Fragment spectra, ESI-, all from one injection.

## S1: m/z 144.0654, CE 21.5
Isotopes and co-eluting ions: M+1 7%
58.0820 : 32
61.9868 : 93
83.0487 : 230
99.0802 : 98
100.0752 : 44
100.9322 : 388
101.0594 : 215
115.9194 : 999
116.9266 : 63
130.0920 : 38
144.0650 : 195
Likely inorganic or metal-containing ion. Elutes at 1809 s.

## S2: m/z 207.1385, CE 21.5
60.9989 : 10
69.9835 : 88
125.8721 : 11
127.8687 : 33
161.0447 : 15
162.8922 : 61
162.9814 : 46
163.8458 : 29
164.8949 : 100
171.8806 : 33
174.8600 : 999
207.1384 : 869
Likely inorganic or metal-containing ion. The spectrum may be mixed. Elutes at 1811 s.

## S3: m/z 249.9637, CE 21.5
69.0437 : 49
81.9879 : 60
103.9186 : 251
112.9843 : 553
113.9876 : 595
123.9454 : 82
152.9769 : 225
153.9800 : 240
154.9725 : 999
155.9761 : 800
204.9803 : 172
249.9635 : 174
Likely inorganic or metal-containing ion. The spectrum may be mixed. Elutes at 1811 s.

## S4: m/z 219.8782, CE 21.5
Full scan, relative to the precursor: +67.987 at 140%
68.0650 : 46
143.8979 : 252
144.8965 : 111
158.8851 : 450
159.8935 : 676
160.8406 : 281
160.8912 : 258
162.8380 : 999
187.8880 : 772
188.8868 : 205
Likely inorganic or metal-containing ion. Elutes at 1811 s.

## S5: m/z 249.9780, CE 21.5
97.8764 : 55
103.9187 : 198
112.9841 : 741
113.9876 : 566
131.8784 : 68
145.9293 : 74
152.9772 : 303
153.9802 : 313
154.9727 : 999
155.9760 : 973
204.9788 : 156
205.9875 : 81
Likely inorganic or metal-containing ion. The spectrum may be mixed. Elutes at 1811 s.

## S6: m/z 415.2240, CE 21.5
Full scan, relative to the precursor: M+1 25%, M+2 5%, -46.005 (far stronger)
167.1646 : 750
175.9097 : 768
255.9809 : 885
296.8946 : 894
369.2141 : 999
Best ion formula, uncertain: C23H31N2O5-. A better scan would help confirm this. Some main peaks are unassigned, so the spectrum may be mixed. Elutes at 1812 s.

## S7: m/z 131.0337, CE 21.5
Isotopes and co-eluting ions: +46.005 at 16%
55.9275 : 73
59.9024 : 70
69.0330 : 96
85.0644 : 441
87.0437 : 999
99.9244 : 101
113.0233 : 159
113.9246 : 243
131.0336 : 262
Precursor loses H2O to 113.0233, CO2 to 87.0437. Elutes at 1813 s.

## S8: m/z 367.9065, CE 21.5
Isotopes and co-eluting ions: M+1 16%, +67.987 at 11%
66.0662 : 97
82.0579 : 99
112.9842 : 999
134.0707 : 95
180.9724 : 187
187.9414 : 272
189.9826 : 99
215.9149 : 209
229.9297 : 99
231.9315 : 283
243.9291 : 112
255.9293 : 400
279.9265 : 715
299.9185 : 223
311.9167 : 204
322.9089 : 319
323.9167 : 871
Likely inorganic or metal-containing ion. Elutes at 1813 s.

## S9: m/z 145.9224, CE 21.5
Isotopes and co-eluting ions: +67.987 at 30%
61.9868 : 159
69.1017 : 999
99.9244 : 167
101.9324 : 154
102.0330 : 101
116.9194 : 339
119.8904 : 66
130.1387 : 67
Likely inorganic or metal-containing ion. A better scan would help confirm this. Elutes at 1813 s.

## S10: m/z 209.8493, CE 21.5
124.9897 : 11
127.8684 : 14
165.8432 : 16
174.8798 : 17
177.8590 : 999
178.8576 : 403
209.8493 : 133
Likely inorganic or metal-containing ion. Elutes at 1814 s.

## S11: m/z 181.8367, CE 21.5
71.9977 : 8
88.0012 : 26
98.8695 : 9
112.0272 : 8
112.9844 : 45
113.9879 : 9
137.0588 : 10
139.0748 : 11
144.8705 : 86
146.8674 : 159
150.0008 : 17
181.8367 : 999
Likely inorganic or metal-containing ion. Elutes at 1814 s.

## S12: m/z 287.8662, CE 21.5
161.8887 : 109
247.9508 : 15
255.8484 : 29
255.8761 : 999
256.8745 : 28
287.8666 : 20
Likely inorganic or metal-containing ion. A better scan would help confirm this. Elutes at 1815 s.

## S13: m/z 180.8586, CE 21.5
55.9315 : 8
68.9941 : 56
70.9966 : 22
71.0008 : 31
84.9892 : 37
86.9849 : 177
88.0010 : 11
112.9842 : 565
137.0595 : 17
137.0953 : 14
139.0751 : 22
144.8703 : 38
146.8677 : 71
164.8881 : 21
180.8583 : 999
Likely inorganic or metal-containing ion. The spectrum may be mixed. Elutes at 1815 s.

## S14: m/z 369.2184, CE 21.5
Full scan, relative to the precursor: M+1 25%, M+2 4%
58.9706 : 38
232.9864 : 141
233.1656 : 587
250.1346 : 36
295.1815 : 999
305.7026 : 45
Best ion formula, uncertain: C22H29N2O3-. A better scan would help confirm this. Elutes at 1815 s.
Peak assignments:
- 233.1656 = C14H21N2O-
- 295.1815 = C19H23N2O- (loss of C3H6O2)

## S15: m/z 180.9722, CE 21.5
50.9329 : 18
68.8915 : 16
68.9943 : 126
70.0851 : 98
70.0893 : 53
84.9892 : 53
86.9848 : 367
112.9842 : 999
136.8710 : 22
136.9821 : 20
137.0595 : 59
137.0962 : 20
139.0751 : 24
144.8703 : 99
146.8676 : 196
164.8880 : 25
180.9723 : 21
Likely inorganic or metal-containing ion. The spectrum may be mixed. Elutes at 1817 s.

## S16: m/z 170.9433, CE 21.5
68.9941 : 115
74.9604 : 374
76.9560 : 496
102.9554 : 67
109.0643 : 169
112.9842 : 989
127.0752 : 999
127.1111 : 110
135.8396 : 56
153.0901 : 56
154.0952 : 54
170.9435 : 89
Likely inorganic or metal-containing ion. The spectrum may be mixed. Elutes at 1818 s.

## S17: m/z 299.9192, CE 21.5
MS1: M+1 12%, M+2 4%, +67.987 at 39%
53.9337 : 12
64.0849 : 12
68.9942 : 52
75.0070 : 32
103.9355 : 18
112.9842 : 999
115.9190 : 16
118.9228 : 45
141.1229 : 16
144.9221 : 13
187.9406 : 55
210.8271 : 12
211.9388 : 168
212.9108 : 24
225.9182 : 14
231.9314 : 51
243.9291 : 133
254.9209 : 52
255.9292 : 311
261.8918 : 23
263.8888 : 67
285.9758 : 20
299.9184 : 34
Likely inorganic or metal-containing ion. Elutes at 1819 s.

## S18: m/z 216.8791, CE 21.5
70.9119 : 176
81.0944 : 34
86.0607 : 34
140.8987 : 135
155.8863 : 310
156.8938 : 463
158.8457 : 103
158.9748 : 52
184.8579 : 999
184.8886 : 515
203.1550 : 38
Likely inorganic or metal-containing ion. The spectrum may be mixed. Elutes at 1819 s.

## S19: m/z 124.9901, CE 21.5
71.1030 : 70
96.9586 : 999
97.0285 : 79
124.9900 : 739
Likely inorganic or metal-containing ion. A better scan would help confirm this. Elutes at 1820 s.

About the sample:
Organism or sample type: Solanum lycopersicum
Mass spectrometer: Thermo Q Exactive Plus Orbitrap
Study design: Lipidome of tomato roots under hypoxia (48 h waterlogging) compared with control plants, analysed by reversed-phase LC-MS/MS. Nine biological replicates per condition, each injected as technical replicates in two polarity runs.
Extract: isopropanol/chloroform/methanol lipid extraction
Method: C30 reversed phase, negative mode
Material: roots
Strain: Moneymaker
Treatment: control (no waterlogging)
Dataset: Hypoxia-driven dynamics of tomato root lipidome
